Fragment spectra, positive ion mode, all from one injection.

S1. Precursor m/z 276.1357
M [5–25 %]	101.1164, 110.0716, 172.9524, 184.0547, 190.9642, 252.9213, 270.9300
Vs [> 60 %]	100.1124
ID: Candidate ion formulas, none certain: C12H23NO4P+ 0.22. Fragments with one fitting formula: 100.1124 C6H14N+. Retention 0.7 min.

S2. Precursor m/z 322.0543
M [5–25 %]	84.0452 [C4H6NO+], 114.1279, 130.0498, 152.0568
S [25–60 %]	111.0443 [C6H7O2+], 112.0507 [C4H6N3O+], 155.0702, 322.0541 [C10H13KN5O5+ (precursor)]
Vs [> 60 %]	173.0808, 217.1070
ID: Ion formula probably C10H13KN5O5+. Retention 0.6 min.

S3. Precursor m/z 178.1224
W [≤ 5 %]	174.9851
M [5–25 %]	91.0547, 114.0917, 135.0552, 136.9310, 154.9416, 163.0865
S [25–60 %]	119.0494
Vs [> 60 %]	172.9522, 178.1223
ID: Ion formula probably C11H16NO+. Some main peaks are unassigned, so the spectrum may be mixed. Retention 0.6 min.

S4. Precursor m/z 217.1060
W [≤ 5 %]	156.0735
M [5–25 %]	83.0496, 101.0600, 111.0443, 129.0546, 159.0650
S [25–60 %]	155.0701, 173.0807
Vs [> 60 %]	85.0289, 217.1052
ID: Ion formula probably C9H14N4NaO+. This scan alone may not settle the call. Retention 0.5 min.

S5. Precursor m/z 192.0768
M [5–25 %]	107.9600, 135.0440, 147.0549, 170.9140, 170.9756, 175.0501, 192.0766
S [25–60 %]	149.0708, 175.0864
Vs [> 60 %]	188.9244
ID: Ion formula probably C9H10N3O2+. Some main peaks are unassigned, so the spectrum may be mixed. Retention 0.7 min.

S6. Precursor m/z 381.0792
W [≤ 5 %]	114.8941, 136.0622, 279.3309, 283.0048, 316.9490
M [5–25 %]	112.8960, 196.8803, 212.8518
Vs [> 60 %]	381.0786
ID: Reads as inorganic or metal-containing ion. Retention 0.5 min.

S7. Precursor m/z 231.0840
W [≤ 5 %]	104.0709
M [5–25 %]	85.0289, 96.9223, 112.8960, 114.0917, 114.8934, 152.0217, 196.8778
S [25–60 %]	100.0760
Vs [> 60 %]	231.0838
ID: Ion formula probably C8H16NaO6+. This spectrum alone may not be enough to confirm it. Retention 0.4 min.

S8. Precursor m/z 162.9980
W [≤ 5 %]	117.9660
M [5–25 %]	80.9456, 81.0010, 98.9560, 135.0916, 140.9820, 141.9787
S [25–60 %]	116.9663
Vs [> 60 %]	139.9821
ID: Reads as inorganic or metal-containing ion. Retention 0.7 min.

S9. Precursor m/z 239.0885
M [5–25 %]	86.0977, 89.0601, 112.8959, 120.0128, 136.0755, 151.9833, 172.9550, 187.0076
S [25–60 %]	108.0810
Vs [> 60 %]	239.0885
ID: Fragments with one fitting formula: 89.0601 C4H9O2+. Possible markers: 89.0601 (polyethylene glycol unit). Retention 0.4 min.

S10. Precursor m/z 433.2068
W [≤ 5 %]	127.0754 [C7H11O2+], 129.0546 [C6H9O3+]
M [5–25 %]	83.0497 [C5H7O+], 111.0442 [C6H7O2+], 156.0735, 173.0807, 217.1067 [C10H17O5+], 389.1800 [C18H29O9+ (loss of C2H4O)]
S [25–60 %]	433.2064 [C20H33O10+ (precursor)]
Vs [> 60 %]	155.0701
ID: Tentatively 1,4,7,14,17,20-hexaoxacyclohexacosane-8,13,21,26-tetrone, O=C1CCCCC(=O)OCCOCCOC(=O)CCCCC(=O)OCCOCCO1 (C20H32O10, [M+H]+). Class: Carboxylic acids and derivatives. Retention 0.7 min.
Ranked candidates for C20H32O10 [M+H]+: 1,4,7,14,17,20-hexaoxacyclohexacosane-8,13,21,26-tetrone, O=C1CCCCC(=O)OCCOCCOC(=O)CCCCC(=O)OCCOCCO1 0.67; not listed 0.33

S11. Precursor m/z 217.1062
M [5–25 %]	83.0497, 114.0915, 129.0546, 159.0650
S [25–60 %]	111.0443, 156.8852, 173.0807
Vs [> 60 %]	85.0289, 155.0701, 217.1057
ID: Ion formula probably C9H14N4NaO+. This scan alone may not settle the call. Retention 0.4 min.

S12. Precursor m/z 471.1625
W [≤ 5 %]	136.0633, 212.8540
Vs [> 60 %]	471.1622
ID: Ion formula C20H32KO10+; adduct and structure open. Another ion of the same compound would help confirm this. Retention 0.5 min.

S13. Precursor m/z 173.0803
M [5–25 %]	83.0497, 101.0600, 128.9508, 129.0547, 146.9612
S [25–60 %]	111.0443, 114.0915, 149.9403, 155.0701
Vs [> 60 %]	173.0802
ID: Ion formula probably C8H13O4+. Possibly formed in the source. Retention 0.7 min.

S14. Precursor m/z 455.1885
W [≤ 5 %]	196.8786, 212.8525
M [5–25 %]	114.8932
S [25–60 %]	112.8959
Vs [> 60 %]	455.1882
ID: Ion formula C20H32NaO10+; adduct and structure open. Another ion of the same compound would help confirm this. Retention 0.4 min.

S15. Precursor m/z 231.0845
W [≤ 5 %]	86.0604 [C4H8NO+], 208.9591
M [5–25 %]	173.0806, 214.0584 [C9H9N3NaO2+ (loss of NH3)]
S [25–60 %]	85.0289 [C4H5O2+]
Vs [> 60 %]	231.0844 [C9H12N4NaO2+ (precursor)]
ID: C9H12N4NaO2+; most likely C9H12N4O2 as [M+Na]+. No structure assigned. This scan alone may not settle the call. Retention 0.7 min.

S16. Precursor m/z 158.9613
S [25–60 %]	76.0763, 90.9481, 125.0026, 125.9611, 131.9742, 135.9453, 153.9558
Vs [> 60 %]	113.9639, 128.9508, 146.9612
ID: Reads as inorganic or metal-containing ion. Retention 0.7 min.

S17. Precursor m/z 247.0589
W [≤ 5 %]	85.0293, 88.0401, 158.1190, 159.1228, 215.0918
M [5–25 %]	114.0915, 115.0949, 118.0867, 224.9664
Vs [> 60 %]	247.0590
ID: Fragments with one fitting formula: 118.0867 C5H12NO2+, 88.0401 C3H6NO2+, 85.0293 C4H5O2+. Retention 0.7 min.

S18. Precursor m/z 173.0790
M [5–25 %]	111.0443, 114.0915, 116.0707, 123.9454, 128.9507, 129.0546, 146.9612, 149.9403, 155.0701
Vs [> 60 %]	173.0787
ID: Reads as inorganic or metal-containing ion. This scan alone may not settle the call. Retention 0.5 min.

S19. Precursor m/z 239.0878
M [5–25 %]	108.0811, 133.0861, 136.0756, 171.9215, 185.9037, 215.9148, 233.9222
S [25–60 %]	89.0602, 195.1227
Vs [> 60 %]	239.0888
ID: Ion formula probably C10H16NaO5+. Another ion of the same compound would help confirm this. Retention 0.7 min.

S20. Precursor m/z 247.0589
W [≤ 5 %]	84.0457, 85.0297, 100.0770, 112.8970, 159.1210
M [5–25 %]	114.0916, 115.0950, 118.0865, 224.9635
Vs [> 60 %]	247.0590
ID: Fragments with one fitting formula: 118.0865 C5H12NO2+, 100.0770 C5H10NO+, 85.0297 C4H5O2+, 84.0457 C4H6NO+. Possible markers: 84.0457 (glutamate or glutamine fragment). Retention 0.6 min.

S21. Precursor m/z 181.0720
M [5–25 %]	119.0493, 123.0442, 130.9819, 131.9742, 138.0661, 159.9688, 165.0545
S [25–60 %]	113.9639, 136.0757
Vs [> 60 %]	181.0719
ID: C7H9N4O2+; most likely C7H8N4O2 as [M+H]+. No structure assigned. Retention 0.7 min.

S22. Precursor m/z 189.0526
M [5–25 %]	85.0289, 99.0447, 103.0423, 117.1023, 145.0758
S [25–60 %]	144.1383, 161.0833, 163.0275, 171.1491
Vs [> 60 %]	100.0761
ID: Fragments with one fitting formula: 85.0289 C4H5O2+. Retention 0.6 min.

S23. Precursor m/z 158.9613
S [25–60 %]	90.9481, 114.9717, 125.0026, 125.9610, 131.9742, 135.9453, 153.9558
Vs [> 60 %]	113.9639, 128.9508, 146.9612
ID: Reads as inorganic or metal-containing ion. Retention 0.8 min.

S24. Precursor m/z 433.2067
W [≤ 5 %]	127.0754 [C7H11O2+], 129.0546 [C6H9O3+]
M [5–25 %]	83.0496 [C5H7O+], 111.0443 [C6H7O2+], 156.0735, 173.0807, 217.1068 [C10H17O5+], 389.1802 [C18H29O9+ (loss of C2H4O)]
S [25–60 %]	433.2063 [C20H33O10+ (precursor)]
Vs [> 60 %]	155.0701
ID: Tentatively 1,4,7,14,17,20-hexaoxacyclohexacosane-8,13,21,26-tetrone, O=C1CCCCC(=O)OCCOCCOC(=O)CCCCC(=O)OCCOCCO1 (C20H32O10, [M+H]+). Retention 0.6 min.
Ranked candidates for C20H32O10 [M+H]+: 1,4,7,14,17,20-hexaoxacyclohexacosane-8,13,21,26-tetrone, O=C1CCCCC(=O)OCCOCCOC(=O)CCCCC(=O)OCCOCCO1 0.67; not listed 0.33

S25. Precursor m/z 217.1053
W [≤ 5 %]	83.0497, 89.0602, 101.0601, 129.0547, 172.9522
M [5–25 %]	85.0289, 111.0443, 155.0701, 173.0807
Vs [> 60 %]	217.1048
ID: Candidate ion formulas, none certain: C10H17O5+ 0.74. If right, neutral C10H16O5, [M+H]+. Under C10H17O5+: main product ions: 129.0547 C6H9O3+, 111.0443 C6H7O2+, 101.0601 C5H9O2+, 89.0602 C4H9O2+, 85.0289 C4H5O2+, 83.0497 C5H7O+. Retention 0.6 min.

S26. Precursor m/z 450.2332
M [5–25 %]	83.0503 [C5H7O+], 111.0443 [C6H7O2+], 156.0738, 173.0806, 217.1068 [C10H17O5+], 389.1805 [C18H29O9+ (loss of C2H7NO)], 435.2200
S [25–60 %]	434.2092
Vs [> 60 %]	155.0702, 433.2066 [C20H33O10+ (loss of NH3)]
ID: Likely 1,4,7,14,17,20-hexaoxacyclohexacosane-8,13,21,26-tetrone, O=C1CCCCC(=O)OCCOCCOC(=O)CCCCC(=O)OCCOCCO1 (C20H32O10, [M+NH4]+). Retention 0.7 min.
Ranked candidates for C20H32O10 [M+NH4]+: 1,4,7,14,17,20-hexaoxacyclohexacosane-8,13,21,26-tetrone, O=C1CCCCC(=O)OCCOCCOC(=O)CCCCC(=O)OCCOCCO1 0.73; not listed 0.27

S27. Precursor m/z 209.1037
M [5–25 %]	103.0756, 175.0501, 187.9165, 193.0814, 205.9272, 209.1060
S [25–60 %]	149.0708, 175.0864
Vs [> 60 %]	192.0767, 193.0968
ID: C9H13N4O2+; most likely C9H12N4O2 as [M+H]+. No structure assigned. Some main peaks are unassigned, so the spectrum may be mixed. Retention 0.5 min.

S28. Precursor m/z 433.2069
M [5–25 %]	83.0496 [C5H7O+], 111.0443 [C6H7O2+], 156.0735, 173.0807, 196.8781, 212.8519, 217.1069 [C10H17O5+], 389.1802 [C18H29O9+ (loss of C2H4O)]
S [25–60 %]	433.2065 [C20H33O10+ (precursor)]
Vs [> 60 %]	155.0702
ID: Tentatively 1,4,7,14,17,20-hexaoxacyclohexacosane-8,13,21,26-tetrone, O=C1CCCCC(=O)OCCOCCOC(=O)CCCCC(=O)OCCOCCO1 (C20H32O10, [M+H]+). Retention 0.4 min.
Ranked candidates for C20H32O10 [M+H]+: 1,4,7,14,17,20-hexaoxacyclohexacosane-8,13,21,26-tetrone, O=C1CCCCC(=O)OCCOCCOC(=O)CCCCC(=O)OCCOCCO1 0.64; not listed 0.36

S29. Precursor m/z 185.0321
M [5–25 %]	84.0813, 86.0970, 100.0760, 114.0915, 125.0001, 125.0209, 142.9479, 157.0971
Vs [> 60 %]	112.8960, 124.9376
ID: Not annotated. Retention 0.3 min.

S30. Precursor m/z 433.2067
W [≤ 5 %]	129.0547 [C6H9O3+]
M [5–25 %]	83.0496 [C5H7O+], 111.0443 [C6H7O2+], 127.0755 [C7H11O2+], 156.0735, 173.0807, 217.1068 [C10H17O5+], 389.1800 [C18H29O9+ (loss of C2H4O)]
S [25–60 %]	433.2064 [C20H33O10+ (precursor)]
Vs [> 60 %]	155.0701
ID: Tentatively 1,4,7,14,17,20-hexaoxacyclohexacosane-8,13,21,26-tetrone, O=C1CCCCC(=O)OCCOCCOC(=O)CCCCC(=O)OCCOCCO1 (C20H32O10, [M+H]+). Class: Carboxylic acids and derivatives. Retention 0.5 min.
Ranked candidates for C20H32O10 [M+H]+: 1,4,7,14,17,20-hexaoxacyclohexacosane-8,13,21,26-tetrone, O=C1CCCCC(=O)OCCOCCOC(=O)CCCCC(=O)OCCOCCO1 0.67; not listed 0.33

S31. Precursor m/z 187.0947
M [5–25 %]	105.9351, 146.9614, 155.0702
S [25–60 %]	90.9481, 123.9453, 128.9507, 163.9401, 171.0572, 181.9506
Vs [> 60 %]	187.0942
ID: Reads as inorganic or metal-containing ion. Retention 0.7 min.

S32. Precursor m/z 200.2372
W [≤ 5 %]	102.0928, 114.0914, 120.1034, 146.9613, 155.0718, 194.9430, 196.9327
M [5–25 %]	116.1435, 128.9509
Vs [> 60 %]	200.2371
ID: Ion formula probably C13H30N+. Retention 0.7 min.

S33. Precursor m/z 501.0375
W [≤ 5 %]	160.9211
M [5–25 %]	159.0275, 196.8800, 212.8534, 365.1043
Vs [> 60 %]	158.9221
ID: Reads as inorganic or metal-containing ion. This scan alone may not settle the call. Retention 0.5 min.

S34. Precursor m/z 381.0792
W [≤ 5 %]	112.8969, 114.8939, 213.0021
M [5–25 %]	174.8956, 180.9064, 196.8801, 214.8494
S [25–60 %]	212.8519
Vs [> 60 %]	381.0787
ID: Reads as inorganic or metal-containing ion. Retention 0.4 min.

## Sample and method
Species: Homo sapiens
Acquired on: Q Exactive
Preparation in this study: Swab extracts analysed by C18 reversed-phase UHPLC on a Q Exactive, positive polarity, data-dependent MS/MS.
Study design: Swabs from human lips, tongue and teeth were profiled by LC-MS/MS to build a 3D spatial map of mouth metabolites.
Method: C18 RP-UHPLC, Q Exactive, positive mode
Material: mouth swab
Project: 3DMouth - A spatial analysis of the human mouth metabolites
